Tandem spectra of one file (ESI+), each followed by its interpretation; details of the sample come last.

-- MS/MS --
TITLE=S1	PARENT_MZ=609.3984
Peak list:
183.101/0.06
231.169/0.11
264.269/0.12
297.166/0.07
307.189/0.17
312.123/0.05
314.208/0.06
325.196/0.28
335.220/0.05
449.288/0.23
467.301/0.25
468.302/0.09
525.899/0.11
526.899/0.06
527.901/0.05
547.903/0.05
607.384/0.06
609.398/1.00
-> No annotation. Retention time: 553 s.

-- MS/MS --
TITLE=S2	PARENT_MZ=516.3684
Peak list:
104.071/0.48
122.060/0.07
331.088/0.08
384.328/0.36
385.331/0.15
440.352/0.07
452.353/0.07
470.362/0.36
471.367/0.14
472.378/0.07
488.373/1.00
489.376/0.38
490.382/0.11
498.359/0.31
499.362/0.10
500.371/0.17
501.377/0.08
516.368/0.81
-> Precursor loses H2O to 498.359, CO to 488.373, CH2O2 to 470.362, C5H8O4 to 384.328. Low-mass fragments fit 104.071 C4H10NO2+. Retention time: 553 s.

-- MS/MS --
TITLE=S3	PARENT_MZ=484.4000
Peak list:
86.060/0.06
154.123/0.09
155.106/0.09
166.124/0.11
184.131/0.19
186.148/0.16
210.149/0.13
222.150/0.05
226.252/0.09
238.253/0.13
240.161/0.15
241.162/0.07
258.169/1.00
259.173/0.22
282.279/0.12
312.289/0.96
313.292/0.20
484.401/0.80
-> Low-mass fragments fit 154.123 C9H16NO+, 86.060 C4H8NO+. Formula candidates: C28H54NO5+ (61% of fragment height). Retention time: 554 s.

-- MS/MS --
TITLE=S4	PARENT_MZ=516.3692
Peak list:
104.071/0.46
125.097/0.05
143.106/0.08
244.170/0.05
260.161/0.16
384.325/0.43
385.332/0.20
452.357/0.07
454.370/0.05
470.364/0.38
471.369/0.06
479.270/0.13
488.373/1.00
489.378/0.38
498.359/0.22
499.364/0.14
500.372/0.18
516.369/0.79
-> Precursor loses H2O to 498.359, CO to 488.373, CH2O2 to 470.364. Formula candidates: C31H50NO5+ (74% of fragment height). Under C31H50NO5+: assigned ions: 498.359 C31H48NO4+, 488.373 C30H50NO4+, 470.364 C30H48NO3+, 385.332 C23H45O4+, 384.325 C26H42NO+, 244.170 C16H22NO+, 143.106 C8H15O2+, 104.071 C4H10NO2+. Retention time: 557 s.

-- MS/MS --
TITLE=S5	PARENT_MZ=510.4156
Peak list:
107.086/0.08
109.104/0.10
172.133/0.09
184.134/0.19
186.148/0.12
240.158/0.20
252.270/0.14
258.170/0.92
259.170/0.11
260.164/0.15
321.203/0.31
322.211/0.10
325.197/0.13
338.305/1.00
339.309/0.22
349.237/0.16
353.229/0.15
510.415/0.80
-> Low-mass fragments fit 107.086 C8H11+. Formula candidates: C30H56NO5+ (51% of fragment height). Retention time: 558 s.

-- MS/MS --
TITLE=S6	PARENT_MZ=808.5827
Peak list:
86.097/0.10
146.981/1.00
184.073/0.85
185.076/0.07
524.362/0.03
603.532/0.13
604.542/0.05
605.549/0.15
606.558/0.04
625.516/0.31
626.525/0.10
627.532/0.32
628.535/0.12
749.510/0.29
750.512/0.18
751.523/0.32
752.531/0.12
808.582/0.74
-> Composition C46H83NO8P+; not identified further. Class: Glycerophospholipids. (p = 0.93). Retention time: 559 s.
Fragment ions: 184.073 = C5H15NO4P+; 603.532 = C39H71O4+; 605.549 = C39H73O4+; 627.532 = C41H71O4+; 749.510 = C43H74O8P+ (loss of C3H9N); 751.523 = C43H76O8P+ (loss of C3H7N); 752.531 = C43H77O8P+•; 808.582 = C46H83NO8P+ (precursor)

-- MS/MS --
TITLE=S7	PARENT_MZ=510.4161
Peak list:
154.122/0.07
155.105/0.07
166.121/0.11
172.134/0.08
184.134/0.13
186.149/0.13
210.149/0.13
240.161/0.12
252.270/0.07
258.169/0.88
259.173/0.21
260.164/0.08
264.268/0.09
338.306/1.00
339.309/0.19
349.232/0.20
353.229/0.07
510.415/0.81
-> Low-mass fragments fit 172.134 C9H18NO2+. Formula candidates: C30H56NO5+ (57% of fragment height). Retention time: 560 s.

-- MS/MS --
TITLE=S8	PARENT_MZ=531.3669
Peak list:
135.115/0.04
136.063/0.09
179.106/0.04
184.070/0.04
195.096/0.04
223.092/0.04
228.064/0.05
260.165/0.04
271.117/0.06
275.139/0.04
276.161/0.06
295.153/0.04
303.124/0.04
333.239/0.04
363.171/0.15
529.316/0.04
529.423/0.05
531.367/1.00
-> Tentative composition C30H52NaO6+. A better scan would help confirm this. Retention time: 564 s.

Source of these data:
Source: Pseudomonas aeruginosa
Mass spectrometer: impact
Setting: static 24-well plate, 37 C
Time: 72 h
Strain: PAO1
Porcine gastric mucin % w/v: 0.5
Medium: Soothill artificial sputum medium
Dataset: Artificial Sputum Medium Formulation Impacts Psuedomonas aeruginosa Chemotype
